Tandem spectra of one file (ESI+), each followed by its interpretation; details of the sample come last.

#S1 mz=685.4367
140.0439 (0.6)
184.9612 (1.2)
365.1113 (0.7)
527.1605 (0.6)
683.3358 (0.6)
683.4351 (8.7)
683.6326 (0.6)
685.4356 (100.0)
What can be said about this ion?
Tentative composition C42H63NaO4P+. Another ion of the same compound would help confirm this. It comes off at 8.4 min.

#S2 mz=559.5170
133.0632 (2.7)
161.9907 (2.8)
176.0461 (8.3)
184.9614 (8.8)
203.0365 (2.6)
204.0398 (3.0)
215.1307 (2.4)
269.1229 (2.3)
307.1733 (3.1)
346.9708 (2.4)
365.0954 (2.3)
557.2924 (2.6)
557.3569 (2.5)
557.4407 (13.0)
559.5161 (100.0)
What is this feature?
Likely inorganic or metal-containing ion. This scan alone may not settle the call. It comes off at 8.6 min.

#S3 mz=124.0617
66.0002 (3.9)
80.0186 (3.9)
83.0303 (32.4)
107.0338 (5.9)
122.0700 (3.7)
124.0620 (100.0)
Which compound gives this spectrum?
Neutral losses: NH3 to 107.0338. Formula: undetermined. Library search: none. It comes off at 9.3 min.

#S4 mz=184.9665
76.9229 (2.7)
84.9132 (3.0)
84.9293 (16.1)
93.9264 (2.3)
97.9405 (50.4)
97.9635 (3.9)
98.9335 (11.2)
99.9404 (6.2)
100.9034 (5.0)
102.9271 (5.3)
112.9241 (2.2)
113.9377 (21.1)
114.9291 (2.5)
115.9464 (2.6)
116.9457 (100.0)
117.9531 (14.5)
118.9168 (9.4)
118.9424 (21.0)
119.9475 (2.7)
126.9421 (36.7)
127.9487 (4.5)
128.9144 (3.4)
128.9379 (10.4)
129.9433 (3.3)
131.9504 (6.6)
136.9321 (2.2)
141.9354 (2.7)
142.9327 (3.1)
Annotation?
Likely inorganic or metal-containing ion. It comes off at 9.5 min.

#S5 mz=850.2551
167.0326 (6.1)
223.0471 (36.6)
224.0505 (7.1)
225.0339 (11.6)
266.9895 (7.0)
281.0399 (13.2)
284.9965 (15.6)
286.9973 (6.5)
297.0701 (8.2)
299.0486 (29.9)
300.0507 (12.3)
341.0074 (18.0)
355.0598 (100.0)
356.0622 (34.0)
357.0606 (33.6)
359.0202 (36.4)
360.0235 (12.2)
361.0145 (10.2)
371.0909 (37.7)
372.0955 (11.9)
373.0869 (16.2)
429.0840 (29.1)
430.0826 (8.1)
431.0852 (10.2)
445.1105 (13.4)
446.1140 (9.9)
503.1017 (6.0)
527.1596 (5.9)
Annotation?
Tentative composition C42H44NO18+. Another ion of the same compound would help confirm this. It comes off at 7.7 min.

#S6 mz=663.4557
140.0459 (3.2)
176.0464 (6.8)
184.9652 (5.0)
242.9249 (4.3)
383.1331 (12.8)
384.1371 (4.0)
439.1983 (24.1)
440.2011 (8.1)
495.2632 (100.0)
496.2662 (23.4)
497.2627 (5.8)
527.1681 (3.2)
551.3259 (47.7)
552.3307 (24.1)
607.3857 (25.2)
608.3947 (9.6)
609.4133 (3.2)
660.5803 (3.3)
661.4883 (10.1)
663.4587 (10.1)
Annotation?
[M+H]+ of C42H63O4P; best candidate, uncertain: Tris(2,4-di-tert-butylphenyl)phosphate, CC(C)(C)c1ccc(OP(=O)(Oc2ccc(C(C)(C)C)cc2C(C)(C)C)Oc2ccc(C(C)(C)C)cc2C(C)(C)C)c(C(C)(C)C)c1. Class: Organic phosphoric acids and derivatives. This scan alone may not settle the call. It comes off at 8.5 min.
Candidates for C42H63O4P [M+H]+, with the chance of each: Tris(2,4-di-tert-butylphenyl)phosphate, CC(C)(C)c1ccc(OP(=O)(Oc2ccc(C(C)(C)C)cc2C(C)(C)C)Oc2ccc(C(C)(C)C)cc2C(C)(C)C)c(C(C)(C)C)c1: 56% | something else: 44%

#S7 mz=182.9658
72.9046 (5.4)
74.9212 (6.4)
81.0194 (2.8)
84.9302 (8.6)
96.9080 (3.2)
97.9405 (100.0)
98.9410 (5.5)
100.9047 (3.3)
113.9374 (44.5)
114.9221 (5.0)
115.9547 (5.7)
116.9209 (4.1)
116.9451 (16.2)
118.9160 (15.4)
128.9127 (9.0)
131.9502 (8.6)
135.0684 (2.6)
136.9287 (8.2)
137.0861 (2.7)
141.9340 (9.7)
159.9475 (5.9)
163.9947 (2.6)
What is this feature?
Likely inorganic or metal-containing ion. It comes off at 9.8 min.

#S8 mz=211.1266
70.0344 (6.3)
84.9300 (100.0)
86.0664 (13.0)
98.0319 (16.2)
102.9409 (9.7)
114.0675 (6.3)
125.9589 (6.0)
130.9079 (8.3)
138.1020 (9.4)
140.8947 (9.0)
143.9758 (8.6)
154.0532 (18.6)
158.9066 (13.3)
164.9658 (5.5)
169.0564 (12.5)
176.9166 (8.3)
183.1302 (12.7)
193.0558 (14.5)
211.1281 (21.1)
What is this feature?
Neutral losses: CO to 183.1302. Formula: undetermined. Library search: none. It comes off at 9.6 min.

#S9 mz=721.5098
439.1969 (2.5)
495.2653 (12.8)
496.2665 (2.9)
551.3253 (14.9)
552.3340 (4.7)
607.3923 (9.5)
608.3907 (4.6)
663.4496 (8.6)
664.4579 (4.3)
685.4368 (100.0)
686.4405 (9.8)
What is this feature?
Tentative composition C44H70N2O4P+. Another ion of the same compound would help confirm this. Much of the strong signal is not assigned to this ion. It comes off at 8.5 min.

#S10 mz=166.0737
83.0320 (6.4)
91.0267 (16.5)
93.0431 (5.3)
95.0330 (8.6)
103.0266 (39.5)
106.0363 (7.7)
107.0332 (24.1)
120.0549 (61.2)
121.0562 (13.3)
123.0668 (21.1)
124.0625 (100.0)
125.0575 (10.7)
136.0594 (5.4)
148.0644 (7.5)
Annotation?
Neutral losses: C2H2O to 124.0625, HNCO to 123.0668. Formula: undetermined. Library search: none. It comes off at 9.2 min.

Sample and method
Mass spectrometer: impact HD
Run type: blank
Method: C18 reversed phase, positive ESI, Q-TOF (impact HD)
Project: Amycolatopsis sp AA4 - small dataset
Keywords: Amycolatopsis, Actinobacteria
Accession: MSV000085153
